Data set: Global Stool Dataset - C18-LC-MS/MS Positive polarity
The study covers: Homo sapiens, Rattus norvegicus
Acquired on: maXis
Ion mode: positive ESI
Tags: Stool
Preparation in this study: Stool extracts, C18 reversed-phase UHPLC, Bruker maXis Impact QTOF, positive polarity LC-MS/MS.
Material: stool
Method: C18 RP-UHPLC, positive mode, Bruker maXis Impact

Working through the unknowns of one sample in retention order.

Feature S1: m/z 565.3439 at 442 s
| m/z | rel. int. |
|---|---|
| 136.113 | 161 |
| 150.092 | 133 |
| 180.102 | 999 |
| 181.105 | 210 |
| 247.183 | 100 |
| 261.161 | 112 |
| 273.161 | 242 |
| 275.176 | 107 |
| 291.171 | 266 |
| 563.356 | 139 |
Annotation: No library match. No confident formula. By mass alone: 150.092 C9H12NO+, 136.113 C9H14N+.

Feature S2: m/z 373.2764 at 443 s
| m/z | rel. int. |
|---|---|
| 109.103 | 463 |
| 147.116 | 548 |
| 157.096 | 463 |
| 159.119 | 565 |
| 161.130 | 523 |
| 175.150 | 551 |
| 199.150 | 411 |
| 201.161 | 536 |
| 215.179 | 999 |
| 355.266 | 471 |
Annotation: Ion formula probably C24H37O3+. Some main peaks are unassigned, so the spectrum may be mixed.

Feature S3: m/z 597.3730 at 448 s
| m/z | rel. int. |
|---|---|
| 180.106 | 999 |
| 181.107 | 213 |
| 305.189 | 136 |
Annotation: Ion formula probably C35H51N2O6+. What was isolated is the M+2 isotope of that ion.

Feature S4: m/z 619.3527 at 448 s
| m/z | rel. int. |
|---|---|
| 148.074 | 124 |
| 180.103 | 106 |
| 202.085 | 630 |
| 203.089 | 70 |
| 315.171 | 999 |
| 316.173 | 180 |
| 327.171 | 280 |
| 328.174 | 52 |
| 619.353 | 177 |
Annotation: Likely Stercobilinogen, CCC1C(=O)NC(Cc2[nH]c(Cc3[nH]c(CC4NC(=O)C(C)C4CC)c(C)c3CCC(=O)O)c(CCC(=O)O)c2C)C1C (C33H48N4O6, [M+Na]+). Likely class: Tetrapyrroles and derivatives. (p = 0.71).
Peak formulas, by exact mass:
- 202.085 C12H12NO2+
Structure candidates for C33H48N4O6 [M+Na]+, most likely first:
- Stercobilinogen, CCC1C(=O)NC(Cc2[nH]c(Cc3[nH]c(CC4NC(=O)C(C)C4CC)c(C)c3CCC(=O)O)c(CCC(=O)O)c2C)C1C: 71%
- none of these: 29%

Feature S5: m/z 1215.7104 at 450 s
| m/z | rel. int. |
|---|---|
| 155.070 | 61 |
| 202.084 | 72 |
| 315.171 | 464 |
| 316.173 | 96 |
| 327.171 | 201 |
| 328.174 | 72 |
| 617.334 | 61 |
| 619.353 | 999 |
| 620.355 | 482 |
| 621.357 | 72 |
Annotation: Ion formula probably C66H96N8NaO12+. Some main peaks are unassigned, so the spectrum may be mixed.

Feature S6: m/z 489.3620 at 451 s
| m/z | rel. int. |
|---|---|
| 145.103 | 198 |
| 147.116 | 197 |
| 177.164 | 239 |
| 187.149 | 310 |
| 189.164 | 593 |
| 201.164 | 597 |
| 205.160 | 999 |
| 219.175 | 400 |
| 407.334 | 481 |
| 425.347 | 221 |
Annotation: Ion formula C30H49O5+; adduct and structure open. (p = 1.00).
Peak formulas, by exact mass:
- 147.116 C11H15+
- 177.164 C13H21+
- 187.149 C14H19+
- 189.164 C14H21+
- 201.164 C15H21+
- 219.175 C15H23O+

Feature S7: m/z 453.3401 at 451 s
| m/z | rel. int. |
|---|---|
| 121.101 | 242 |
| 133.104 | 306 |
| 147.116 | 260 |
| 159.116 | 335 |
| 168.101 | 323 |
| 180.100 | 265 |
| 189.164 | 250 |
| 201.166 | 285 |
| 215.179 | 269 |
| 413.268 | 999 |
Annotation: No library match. No confident formula. By mass alone: 159.116 C12H15+, 121.101 C9H13+.

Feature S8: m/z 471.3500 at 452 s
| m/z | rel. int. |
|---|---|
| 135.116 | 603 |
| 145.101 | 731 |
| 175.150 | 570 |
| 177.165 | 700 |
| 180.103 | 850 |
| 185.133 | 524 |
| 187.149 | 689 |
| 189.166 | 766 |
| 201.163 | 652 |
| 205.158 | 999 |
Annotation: Ion formula probably C30H47O4+.

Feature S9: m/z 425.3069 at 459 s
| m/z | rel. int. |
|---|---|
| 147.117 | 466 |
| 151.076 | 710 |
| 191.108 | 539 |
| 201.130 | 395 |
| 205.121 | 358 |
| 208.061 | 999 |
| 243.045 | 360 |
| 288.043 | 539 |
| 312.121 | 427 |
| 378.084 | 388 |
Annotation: Ion formula probably C28H41O3+. This spectrum alone may not be enough to confirm it. Some main peaks are unassigned, so the spectrum may be mixed.

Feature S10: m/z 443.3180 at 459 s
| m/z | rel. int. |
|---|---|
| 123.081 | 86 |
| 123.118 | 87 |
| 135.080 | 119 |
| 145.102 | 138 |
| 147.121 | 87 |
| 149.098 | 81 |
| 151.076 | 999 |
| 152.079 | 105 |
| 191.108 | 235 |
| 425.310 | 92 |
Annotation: Ion formula probably C28H43O4+. This scan alone may not settle the call. (p = 0.72).
Peak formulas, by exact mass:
- 123.081 C8H11O+
- 135.080 C9H11O+
- 145.102 C11H13+
- 151.076 C9H11O2+
Structure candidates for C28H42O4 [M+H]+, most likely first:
- CC(=CCCC(C)=CCCC1(C)CCc2cc(O)c(C)c(C)c2O1)CCC=C(CO)CO: 14%
- atomaric acid, COc1cc(C)c(O)c(CC2(C)C(C)CCC3(C)C(CCC(=O)O)C(=C(C)C)CCC23)c1: 6%
- none of these: 80%

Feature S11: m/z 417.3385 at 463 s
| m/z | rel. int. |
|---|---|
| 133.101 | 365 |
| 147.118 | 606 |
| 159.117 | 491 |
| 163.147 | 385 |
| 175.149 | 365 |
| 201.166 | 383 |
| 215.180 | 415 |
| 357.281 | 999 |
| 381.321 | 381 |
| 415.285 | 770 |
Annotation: Ion formula probably C27H45O3+.

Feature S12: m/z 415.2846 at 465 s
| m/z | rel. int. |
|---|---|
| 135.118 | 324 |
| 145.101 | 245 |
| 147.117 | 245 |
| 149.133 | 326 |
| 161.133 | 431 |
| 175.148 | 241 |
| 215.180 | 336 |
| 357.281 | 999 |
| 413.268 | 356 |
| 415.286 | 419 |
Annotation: Ion formula C24H40NaO4+; adduct and structure open. This scan alone may not settle the call.

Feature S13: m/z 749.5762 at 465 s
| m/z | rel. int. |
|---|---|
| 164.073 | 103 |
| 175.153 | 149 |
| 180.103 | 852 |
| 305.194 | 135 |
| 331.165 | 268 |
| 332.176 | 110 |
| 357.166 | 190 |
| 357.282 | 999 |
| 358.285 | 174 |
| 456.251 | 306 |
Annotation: Ion formula probably C48H77O6+. This scan alone may not settle the call.

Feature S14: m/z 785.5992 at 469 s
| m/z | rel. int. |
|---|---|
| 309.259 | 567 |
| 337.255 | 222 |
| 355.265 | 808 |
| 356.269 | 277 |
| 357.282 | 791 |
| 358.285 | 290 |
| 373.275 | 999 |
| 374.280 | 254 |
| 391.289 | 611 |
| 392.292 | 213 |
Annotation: Ion formula probably C48H81O8+. (p = 0.58).
Peak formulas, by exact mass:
- 309.259 C23H33+
- 337.255 C17H37O6+
- 355.265 C24H35O2+
- 373.275 C24H37O3+

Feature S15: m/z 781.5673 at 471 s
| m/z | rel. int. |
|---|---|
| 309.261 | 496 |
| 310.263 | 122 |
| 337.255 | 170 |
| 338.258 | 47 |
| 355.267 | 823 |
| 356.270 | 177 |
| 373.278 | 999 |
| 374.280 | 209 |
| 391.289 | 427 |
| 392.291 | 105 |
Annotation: Ion formula C48H77O8+; adduct and structure open. This scan alone may not settle the call. Some main peaks are unassigned, so the spectrum may be mixed.
